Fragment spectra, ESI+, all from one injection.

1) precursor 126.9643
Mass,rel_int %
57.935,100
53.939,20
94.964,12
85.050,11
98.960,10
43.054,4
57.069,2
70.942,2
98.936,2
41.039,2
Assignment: Likely inorganic or metal-containing ion. Estimated probability 0.80.

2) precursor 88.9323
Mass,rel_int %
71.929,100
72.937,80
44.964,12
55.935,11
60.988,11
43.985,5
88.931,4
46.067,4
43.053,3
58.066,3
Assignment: Likely inorganic or metal-containing ion. Estimated probability 0.80.

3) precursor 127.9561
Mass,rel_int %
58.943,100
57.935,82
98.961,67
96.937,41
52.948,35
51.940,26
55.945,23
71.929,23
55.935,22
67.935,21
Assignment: Likely inorganic or metal-containing ion. Estimated probability 0.80.

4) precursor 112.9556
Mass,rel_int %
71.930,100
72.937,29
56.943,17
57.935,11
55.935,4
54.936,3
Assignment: Likely inorganic or metal-containing ion. Estimated probability 0.80.

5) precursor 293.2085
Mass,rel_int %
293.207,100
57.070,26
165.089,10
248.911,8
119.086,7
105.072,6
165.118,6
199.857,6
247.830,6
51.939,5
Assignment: Fragments with one fitting formula: 57.070 C4H9+. No formula scored well. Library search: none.

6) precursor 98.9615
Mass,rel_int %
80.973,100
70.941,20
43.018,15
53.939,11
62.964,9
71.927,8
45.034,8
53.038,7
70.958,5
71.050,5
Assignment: Likely inorganic or metal-containing ion. Estimated probability 0.80.

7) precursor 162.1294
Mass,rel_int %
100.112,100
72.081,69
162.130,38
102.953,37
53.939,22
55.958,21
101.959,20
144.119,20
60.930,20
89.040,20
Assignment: Neutral losses: H2O to 144.119. Fragments with one fitting formula: 100.112 C6H14N+, 72.081 C4H10N+. No formula scored well. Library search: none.

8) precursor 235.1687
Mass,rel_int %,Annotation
57.070,100,C4H9+ (piece *C(C)(C)C)
235.169,82,C15H23O2+ (precursor)
179.106,52,C11H15O2+ (piece *c1cc(C=O)cc(C(C)(C)C)c1O)
123.044,9,C7H7O2+ (loss of C8H16)
41.040,6,
219.136,2,
128.863,2,
95.049,2,
147.854,2,
84.959,2,
Assignment: Likely 3,5-Ditert-butyl-4-hydroxybenzaldehyde, CC(C)(C)c1cc(C=O)cc(C(C)(C)C)c1O (C15H22O2, [M+H]+). Estimated probability 0.80.
Chance of each structure for C15H22O2 [M+H]+: 3,5-Ditert-butyl-4-hydroxybenzaldehyde, CC(C)(C)c1cc(C=O)cc(C(C)(C)C)c1O: 0.80; 3,5-Di-tert-butylsalicylaldehyde, CC(C)(C)c1cc(C=O)c(O)c(C(C)(C)C)c1: 0.06; not listed: 0.14

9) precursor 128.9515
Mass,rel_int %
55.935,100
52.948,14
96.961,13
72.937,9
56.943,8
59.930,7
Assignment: Likely inorganic or metal-containing ion. Estimated probability 0.80.

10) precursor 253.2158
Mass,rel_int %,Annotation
141.090,100,C8H13O2+ (loss of C8H16)
57.070,61,C4H9+ (loss of C12H20O2)
135.117,53,C10H15+ (loss of C6H14O2)
97.066,48,C6H9O+ (loss of C10H20O)
113.061,45,
125.094,40,
43.018,37,C2H3O+
121.102,33,C9H13+ (loss of C7H16O2)
127.075,31,C7H11O2+ (loss of C9H18)
83.085,30,C6H11+ (loss of C10H18O2)
Assignment: Ion C16H29O2+, likely [M+H]+ of C16H28O2; structure open. Estimated probability 0.76.

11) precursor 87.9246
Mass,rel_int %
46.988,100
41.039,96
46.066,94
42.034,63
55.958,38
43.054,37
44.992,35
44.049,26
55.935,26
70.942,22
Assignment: No formula scored well. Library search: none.

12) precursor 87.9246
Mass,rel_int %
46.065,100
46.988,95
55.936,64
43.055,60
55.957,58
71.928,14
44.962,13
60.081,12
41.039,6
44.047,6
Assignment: No formula scored well. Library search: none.

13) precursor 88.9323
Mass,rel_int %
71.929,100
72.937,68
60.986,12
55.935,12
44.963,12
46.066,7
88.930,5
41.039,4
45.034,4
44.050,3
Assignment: Likely inorganic or metal-containing ion. Estimated probability 0.80.

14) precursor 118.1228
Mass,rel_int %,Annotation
59.073,100,
58.066,60,C3H8N+ (loss of C3H8O)
44.050,40,C2H6N+ (loss of C4H10O)
72.081,32,C4H10N+ (loss of C2H6O)
100.112,20,C6H14N+ (loss of H2O)
45.034,17,C2H5O+ (loss of C4H11N)
74.096,13,C4H12N+ (loss of C2H4O)
118.123,10,C6H16NO+ (precursor)
72.935,6,
71.929,3,
Assignment: Likely N,N-Diethylethanolamine, CCN(CC)CCO (C6H15NO, [M+H]+). Estimated probability 0.80.
Chance of each structure for C6H15NO [M+H]+: N,N-Diethylethanolamine, CCN(CC)CCO: 0.80; not listed: 0.20

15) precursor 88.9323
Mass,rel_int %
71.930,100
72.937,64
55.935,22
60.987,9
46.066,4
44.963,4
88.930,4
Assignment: Likely inorganic or metal-containing ion. Estimated probability 0.80.

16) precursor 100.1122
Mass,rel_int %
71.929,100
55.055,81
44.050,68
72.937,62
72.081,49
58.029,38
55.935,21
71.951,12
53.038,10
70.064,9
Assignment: Ion C6H14N+, likely [M+H]+ of C6H13N; structure open.

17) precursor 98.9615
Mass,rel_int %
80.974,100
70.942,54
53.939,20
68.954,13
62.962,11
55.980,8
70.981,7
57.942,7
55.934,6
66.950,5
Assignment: Likely inorganic or metal-containing ion. Estimated probability 0.80.

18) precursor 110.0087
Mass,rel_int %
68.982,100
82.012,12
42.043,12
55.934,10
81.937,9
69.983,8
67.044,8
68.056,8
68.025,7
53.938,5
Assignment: Likely inorganic or metal-containing ion. Estimated probability 0.80.

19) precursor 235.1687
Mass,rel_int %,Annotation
235.168,100,C15H23O2+ (precursor)
57.070,68,C4H9+ (piece *C(C)(C)C)
179.106,55,C11H15O2+ (piece *c1cc(C=O)cc(C(C)(C)C)c1O)
84.961,10,
41.039,8,C3H5+ (loss of C12H18O2)
53.039,8,C4H5+ (loss of C11H18O2)
55.017,6,C3H3O+ (loss of C12H20O)
110.058,5,
95.048,5,C6H7O+ (loss of C9H16O)
189.866,5,
Assignment: Likely 3,5-Ditert-butyl-4-hydroxybenzaldehyde, CC(C)(C)c1cc(C=O)cc(C(C)(C)C)c1O (C15H22O2, [M+H]+). Estimated probability 0.82.
Chance of each structure for C15H22O2 [M+H]+: 3,5-Ditert-butyl-4-hydroxybenzaldehyde, CC(C)(C)c1cc(C=O)cc(C(C)(C)C)c1O: 0.82; 3,5-Di-tert-butylsalicylaldehyde, CC(C)(C)c1cc(C=O)c(O)c(C(C)(C)C)c1: 0.06; not listed: 0.12

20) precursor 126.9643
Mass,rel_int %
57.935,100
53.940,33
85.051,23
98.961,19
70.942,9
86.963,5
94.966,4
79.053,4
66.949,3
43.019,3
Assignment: Likely inorganic or metal-containing ion. Estimated probability 0.80.

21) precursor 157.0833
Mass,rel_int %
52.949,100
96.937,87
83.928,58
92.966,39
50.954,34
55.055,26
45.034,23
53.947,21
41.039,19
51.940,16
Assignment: Fragments with one fitting formula: 45.034 C2H5O+. No formula scored well. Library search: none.

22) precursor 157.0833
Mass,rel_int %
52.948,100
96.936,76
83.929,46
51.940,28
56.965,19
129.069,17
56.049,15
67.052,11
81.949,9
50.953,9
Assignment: Likely inorganic or metal-containing ion. Estimated probability 0.80.

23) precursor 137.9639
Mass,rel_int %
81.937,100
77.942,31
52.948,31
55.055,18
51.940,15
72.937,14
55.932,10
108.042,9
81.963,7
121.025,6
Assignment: Likely inorganic or metal-containing ion. Estimated probability 0.80.

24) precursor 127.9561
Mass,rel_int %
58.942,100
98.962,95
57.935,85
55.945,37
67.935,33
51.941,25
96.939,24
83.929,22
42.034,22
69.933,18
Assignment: Likely inorganic or metal-containing ion. Estimated probability 0.80.

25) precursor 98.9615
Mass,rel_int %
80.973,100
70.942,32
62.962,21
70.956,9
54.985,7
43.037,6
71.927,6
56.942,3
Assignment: Likely inorganic or metal-containing ion. Estimated probability 0.80.

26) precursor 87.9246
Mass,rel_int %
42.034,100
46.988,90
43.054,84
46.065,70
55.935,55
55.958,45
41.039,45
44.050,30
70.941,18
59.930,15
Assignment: Neutral losses: CO to 59.930. No formula scored well. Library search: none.

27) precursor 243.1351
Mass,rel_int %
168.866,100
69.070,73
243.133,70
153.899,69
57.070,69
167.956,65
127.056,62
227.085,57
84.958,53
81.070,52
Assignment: Fragments with one fitting formula: 81.070 C6H9+, 69.070 C5H9+, 57.070 C4H9+. No formula scored well. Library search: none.

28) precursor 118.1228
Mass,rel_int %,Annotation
59.073,100,
58.065,86,C3H8N+ (loss of C3H8O)
44.050,45,C2H6N+ (loss of C4H10O)
72.081,31,C4H10N+ (loss of C2H6O)
45.034,30,C2H5O+ (loss of C4H11N)
100.112,22,C6H14N+ (loss of H2O)
74.096,13,C4H12N+ (loss of C2H4O)
118.122,13,C6H16NO+ (precursor)
55.935,6,
72.934,4,
Assignment: Likely N,N-Diethylethanolamine, CCN(CC)CCO (C6H15NO, [M+H]+). Class: Organonitrogen compounds. Estimated probability 0.80.
Chance of each structure for C6H15NO [M+H]+: N,N-Diethylethanolamine, CCN(CC)CCO: 0.80; not listed: 0.20

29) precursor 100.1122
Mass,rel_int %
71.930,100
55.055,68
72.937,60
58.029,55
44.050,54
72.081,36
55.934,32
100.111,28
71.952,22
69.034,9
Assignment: Ion C6H14N+, likely [M+H]+ of C6H13N; structure open.

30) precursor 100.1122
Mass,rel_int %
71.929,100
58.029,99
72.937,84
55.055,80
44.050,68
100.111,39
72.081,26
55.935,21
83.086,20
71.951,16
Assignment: Ion C6H14N+, likely [M+H]+ of C6H13N; structure open.

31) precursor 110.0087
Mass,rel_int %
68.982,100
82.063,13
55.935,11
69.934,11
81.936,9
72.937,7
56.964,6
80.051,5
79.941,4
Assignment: Likely inorganic or metal-containing ion. Estimated probability 0.80.

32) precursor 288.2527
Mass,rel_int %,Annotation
135.116,100,C10H15+ (loss of C6H19NO3)
95.086,94,C7H11+ (loss of C9H23NO3)
153.126,63,C10H17O+ (loss of C6H17NO2)
97.065,55,C6H9O+ (loss of C10H25NO2)
43.018,52,C2H3O+
109.101,50,C8H13+ (loss of C8H21NO3)
57.070,49,C4H9+
59.049,49,C3H7O+
107.086,49,
69.070,40,C5H9+
Assignment: Ion C16H34NO3+, likely [M+NH4]+ of C16H30O3; structure open. Estimated probability 0.87.
Chance of each structure for C16H30O3 [M+NH4]+: 7-(2-hydroxyethoxy)-2,4,7,9-tetramethyldec-5-yn-4-ol, CC(C)CC(C)(O)C#CC(C)(CC(C)C)OCCO: 0.18; not listed: 0.82

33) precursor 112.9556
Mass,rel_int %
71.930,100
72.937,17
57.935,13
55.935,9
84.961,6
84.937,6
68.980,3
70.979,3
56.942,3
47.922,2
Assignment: Likely inorganic or metal-containing ion. Estimated probability 0.80.

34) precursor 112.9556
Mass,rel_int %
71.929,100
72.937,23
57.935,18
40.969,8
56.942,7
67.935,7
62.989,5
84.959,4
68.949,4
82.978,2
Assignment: Likely inorganic or metal-containing ion. Estimated probability 0.80.

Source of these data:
Species: Homo sapiens
MS platform: 6545 Q-TOF LC/MS
Project: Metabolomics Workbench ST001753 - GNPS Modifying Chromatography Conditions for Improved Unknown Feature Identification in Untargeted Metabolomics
Keywords: GNPS
MassIVE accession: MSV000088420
